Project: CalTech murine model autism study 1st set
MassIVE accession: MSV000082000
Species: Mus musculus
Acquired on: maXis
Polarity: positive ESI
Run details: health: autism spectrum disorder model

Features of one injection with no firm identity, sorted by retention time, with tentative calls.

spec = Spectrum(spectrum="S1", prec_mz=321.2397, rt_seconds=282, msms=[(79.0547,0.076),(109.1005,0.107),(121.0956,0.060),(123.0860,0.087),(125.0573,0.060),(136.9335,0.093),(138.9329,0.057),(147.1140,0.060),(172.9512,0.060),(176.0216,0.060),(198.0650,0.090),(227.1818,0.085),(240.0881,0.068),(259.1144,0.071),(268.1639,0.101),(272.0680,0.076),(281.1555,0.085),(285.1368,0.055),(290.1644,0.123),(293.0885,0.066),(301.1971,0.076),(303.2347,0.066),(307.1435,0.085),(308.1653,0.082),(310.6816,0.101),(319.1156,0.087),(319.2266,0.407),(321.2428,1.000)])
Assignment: Tentative composition C20H33O3+. A better scan would help confirm this.

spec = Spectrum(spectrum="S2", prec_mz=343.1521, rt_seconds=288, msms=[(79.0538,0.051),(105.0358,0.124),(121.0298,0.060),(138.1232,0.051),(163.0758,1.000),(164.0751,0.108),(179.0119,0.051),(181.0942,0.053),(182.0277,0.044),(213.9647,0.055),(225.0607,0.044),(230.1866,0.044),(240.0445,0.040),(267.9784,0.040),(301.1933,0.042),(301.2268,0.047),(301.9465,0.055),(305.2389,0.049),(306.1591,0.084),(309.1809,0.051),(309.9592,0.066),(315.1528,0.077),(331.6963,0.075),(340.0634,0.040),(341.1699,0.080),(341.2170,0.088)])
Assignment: Tentatively Di(propylene glycol) dibenzoate, CC(COCC(C)OC(=O)c1ccccc1)OC(=O)c1ccccc1 (C20H22O5, [M+H]+).
Possible structures for C20H22O5 [M+H]+ (probability): 0.52 Di(propylene glycol) dibenzoate, CC(COCC(C)OC(=O)c1ccccc1)OC(=O)c1ccccc1; 0.03 2-(2-benzoyloxypropoxy)propyl benzoate, CC(COC(=O)c1ccccc1)OCC(C)OC(=O)c1ccccc1; 0.45 other
Peak assignments: 163.0758 C10H11O2+; 79.0538 C6H7+

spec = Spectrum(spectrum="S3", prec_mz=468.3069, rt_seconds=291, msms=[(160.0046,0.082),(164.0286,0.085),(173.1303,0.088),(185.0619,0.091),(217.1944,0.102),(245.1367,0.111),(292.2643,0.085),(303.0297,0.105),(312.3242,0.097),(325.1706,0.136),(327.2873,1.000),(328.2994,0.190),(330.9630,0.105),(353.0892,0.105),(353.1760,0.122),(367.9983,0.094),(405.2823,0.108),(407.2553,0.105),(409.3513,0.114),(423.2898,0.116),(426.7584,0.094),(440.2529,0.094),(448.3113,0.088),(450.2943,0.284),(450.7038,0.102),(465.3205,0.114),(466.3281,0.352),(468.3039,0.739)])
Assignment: Tentative composition C22H47NO7P+.
